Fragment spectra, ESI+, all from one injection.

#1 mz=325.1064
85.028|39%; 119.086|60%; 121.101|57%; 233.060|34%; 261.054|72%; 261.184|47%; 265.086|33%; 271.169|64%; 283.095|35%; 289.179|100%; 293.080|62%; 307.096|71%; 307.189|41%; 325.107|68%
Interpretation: Neutral losses: H2O to 307.096, CH4O to 293.080, C2H2O to 283.095, C2H4O2 to 265.086. Best ion formula, uncertain: C19H17O5+. (p = 0.77). Retention time: 3.9 min.

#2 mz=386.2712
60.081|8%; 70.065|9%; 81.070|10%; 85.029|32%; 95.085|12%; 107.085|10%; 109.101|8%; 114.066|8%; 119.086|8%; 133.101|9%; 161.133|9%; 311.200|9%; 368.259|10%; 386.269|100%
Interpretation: Best ion formula, uncertain: C24H36NO3+. This scan alone may not settle the call. (p = 0.71). Retention time: 3.9 min.

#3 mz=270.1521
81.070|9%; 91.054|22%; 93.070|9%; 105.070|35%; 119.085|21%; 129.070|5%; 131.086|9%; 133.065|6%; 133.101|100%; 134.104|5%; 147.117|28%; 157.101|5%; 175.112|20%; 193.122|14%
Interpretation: Best ion formula, uncertain: C14H24NO2S+. Another ion of the same compound would help confirm this. (p = 0.83). Retention time: 3.9 min.

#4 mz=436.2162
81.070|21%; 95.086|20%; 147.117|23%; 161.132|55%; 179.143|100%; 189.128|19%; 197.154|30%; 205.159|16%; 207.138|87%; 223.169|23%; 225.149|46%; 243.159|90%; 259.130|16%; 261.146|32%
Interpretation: Fragments with one fitting formula: 161.132 C12H17+, 147.117 C11H15+, 81.070 C6H9+. Retention time: 3.9 min.

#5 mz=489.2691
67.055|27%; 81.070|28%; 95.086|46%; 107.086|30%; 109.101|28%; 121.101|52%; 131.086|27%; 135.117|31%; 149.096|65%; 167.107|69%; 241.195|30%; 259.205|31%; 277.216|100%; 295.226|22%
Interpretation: Ion C24H41O10+, likely [M+H]+ of C24H40O10; structure open. Likely class: Fatty Acyls. (p = 0.80). Retention time: 3.9 min.

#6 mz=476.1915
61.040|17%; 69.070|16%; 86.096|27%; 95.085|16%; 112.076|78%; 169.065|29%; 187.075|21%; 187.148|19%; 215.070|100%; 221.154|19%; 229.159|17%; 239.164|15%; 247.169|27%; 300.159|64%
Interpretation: Neutral losses: C6H8O6 to 300.159. Ion C24H30NO9+, likely [M+H]+ of C24H29NO9; structure open. (p = 0.77). Retention time: 3.9 min.

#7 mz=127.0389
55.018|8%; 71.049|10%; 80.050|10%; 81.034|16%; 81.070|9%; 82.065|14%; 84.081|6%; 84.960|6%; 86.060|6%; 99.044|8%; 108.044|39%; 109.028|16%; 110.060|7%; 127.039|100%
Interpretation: Neutral losses: H2O to 109.028, CO to 99.044, CH2O2 to 81.034. Fragments with one fitting formula: 99.044 C5H7O2+, 81.034 C5H5O+, 71.049 C4H7O+. Retention time: 3.9 min.

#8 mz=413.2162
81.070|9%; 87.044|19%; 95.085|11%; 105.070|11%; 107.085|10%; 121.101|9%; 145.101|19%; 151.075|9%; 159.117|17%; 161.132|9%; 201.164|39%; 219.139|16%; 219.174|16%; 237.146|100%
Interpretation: Ion C21H33O8+, likely [M+H]+ of C21H32O8; structure open. (p = 0.76). Retention time: 4.0 min.

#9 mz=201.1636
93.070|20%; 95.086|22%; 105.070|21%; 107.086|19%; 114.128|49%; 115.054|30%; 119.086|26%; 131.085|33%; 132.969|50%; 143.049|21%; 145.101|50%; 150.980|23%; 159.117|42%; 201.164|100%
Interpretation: Neutral losses: C3H6 to 159.117, C4H8 to 145.101. Fragments with one fitting formula: 159.117 C12H15+, 145.101 C11H13+, 131.085 C10H11+. Retention time: 4.0 min.

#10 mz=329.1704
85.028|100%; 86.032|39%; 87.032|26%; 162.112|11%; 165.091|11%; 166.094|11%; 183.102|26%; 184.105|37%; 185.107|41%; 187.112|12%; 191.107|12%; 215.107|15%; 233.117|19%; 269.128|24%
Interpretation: Fragments with one fitting formula: 85.028 C4H5O2+. Retention time: 4.0 min.

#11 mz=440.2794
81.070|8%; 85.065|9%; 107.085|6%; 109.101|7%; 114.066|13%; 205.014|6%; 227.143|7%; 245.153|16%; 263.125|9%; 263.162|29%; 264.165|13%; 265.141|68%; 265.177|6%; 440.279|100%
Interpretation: Fragments with one fitting formula: 114.066 C4H8N3O+, 85.065 C5H9O+, 81.070 C6H9+. Retention time: 4.0 min.

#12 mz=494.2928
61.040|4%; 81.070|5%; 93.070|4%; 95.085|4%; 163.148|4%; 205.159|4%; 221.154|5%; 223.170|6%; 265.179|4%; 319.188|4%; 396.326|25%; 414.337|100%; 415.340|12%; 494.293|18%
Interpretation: Neutral losses: SO3 to 414.337. Best ion formula, uncertain: C27H44NO5S+. (p = 0.78). Retention time: 4.0 min.

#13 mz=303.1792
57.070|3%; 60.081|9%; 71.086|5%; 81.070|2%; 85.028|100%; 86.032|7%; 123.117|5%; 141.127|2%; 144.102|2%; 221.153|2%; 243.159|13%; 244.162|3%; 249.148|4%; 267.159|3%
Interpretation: Neutral losses: C2H4O2 to 243.159. Best ion formula, uncertain: C15H27O6+. Another ion of the same compound would help confirm this. (p = 0.57). Retention time: 4.0 min.

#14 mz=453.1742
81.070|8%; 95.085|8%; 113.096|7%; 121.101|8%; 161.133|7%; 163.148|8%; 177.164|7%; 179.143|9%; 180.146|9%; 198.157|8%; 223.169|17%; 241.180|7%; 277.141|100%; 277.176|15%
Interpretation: Neutral losses: C6H8O6 to 277.141. Best ion formula, uncertain: C22H29O10+. This scan alone may not settle the call. Retention time: 4.0 min.

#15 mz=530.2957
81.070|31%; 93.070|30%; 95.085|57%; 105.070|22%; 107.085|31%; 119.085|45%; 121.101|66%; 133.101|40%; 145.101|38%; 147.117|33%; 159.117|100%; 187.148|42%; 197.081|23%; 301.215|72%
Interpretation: Best ion formula, uncertain: C26H44NO10+. (p = 0.59). Retention time: 4.0 min.

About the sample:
Organism or sample type: Homo sapiens
Instrument: Q Exactive
Run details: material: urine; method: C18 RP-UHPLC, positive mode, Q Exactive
Data set: IIN - Seed Urine Data
MassIVE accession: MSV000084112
